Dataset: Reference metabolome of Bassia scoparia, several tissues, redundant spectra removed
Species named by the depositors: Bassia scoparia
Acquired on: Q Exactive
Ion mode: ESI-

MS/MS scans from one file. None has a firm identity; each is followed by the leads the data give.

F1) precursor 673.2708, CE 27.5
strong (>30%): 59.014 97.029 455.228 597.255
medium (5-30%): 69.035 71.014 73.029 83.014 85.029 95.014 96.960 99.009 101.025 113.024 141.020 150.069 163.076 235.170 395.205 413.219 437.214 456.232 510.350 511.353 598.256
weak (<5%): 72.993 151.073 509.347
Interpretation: Best ion formula, uncertain: C31H45O16-. (p = 0.80).
Peak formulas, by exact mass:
  m/z 59.014 C2H3O2-
  m/z 69.035 C4H5O-
  m/z 71.014 C3H3O2-
  m/z 72.993 C2HO3-
  m/z 73.029 C3H5O2-
  m/z 83.014 C4H3O2-
  m/z 85.029 C4H5O2-
  m/z 95.014 C5H3O2-
  m/z 97.029 C5H5O2-
  m/z 99.009 C4H3O3-
  m/z 101.025 C4H5O3-
  m/z 113.024 C5H5O3-
  m/z 141.020 C6H5O4-
  m/z 163.076 C10H11O2-
  m/z 235.170 C15H23O2-
  m/z 413.219 C21H33O8-
  m/z 455.228 C23H35O9-
  m/z 597.255 C29H41O13- loss of C2H4O3

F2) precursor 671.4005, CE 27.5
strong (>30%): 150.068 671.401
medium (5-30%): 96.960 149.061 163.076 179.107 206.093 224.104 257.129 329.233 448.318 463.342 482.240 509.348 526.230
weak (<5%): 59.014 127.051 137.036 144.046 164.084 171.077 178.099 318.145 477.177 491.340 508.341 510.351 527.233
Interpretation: Ion C35H59O12-, likely [M-H]- of C35H60O12; structure open.

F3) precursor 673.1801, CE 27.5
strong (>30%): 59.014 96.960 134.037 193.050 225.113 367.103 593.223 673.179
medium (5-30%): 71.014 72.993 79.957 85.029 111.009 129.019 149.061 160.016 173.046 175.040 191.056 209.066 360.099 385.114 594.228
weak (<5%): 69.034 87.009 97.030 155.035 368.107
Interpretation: Precursor loses SO3 to 593.223. Fragments with one fitting formula: 173.046 C7H9O5-, 155.035 C7H7O4-, 111.009 C5H3O3-, 97.030 C5H5O2-, 87.009 C3H3O3-, 85.029 C4H5O2-, 72.993 C2HO3-, 71.014 C3H3O2-, 69.034 C4H5O-, 59.014 C2H3O2-.
